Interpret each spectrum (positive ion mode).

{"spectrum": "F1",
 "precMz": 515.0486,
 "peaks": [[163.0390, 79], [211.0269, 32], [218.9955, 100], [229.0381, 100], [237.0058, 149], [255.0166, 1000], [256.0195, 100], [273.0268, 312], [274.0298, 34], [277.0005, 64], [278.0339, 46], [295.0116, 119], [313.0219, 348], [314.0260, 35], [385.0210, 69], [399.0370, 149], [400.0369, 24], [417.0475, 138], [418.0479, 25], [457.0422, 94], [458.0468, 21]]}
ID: Tentative formulas, best first: C20H19O14S+, score 0.18. Retention 207 s.

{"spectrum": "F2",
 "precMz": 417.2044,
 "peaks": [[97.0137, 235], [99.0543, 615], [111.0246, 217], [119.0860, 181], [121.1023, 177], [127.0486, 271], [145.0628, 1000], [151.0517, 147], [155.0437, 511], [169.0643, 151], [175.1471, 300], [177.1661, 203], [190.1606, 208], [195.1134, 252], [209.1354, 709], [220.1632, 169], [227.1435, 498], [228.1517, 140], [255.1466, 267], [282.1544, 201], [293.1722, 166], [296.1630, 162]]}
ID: Fragments with one fitting formula: 119.0860 C9H11+. Retention 256 s.

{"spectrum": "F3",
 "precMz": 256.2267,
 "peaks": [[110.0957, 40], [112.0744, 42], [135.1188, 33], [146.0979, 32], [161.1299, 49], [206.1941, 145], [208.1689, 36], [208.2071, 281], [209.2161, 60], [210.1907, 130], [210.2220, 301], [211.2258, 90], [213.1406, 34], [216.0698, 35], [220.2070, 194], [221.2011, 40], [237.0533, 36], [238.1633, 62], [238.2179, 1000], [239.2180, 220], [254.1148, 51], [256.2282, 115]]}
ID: C15H30NO2+; most likely C15H29NO2 as [M+H]+. No structure assigned. (p = 0.77). Retention 261 s.
Assigned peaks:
- m/z 238.2179 C15H28NO+ (loss of H2O)
- m/z 220.2070 C15H26N+ (loss of 2 H2O)
- m/z 210.2220 C14H28N+ (loss of CH2O2)
- m/z 208.2071 C14H26N+ (loss of CH4O2)
- m/z 112.0744 C6H10NO+
- m/z 110.0957 C7H12N+

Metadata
Source given for the study: animalia
MS platform: maXis
Preparation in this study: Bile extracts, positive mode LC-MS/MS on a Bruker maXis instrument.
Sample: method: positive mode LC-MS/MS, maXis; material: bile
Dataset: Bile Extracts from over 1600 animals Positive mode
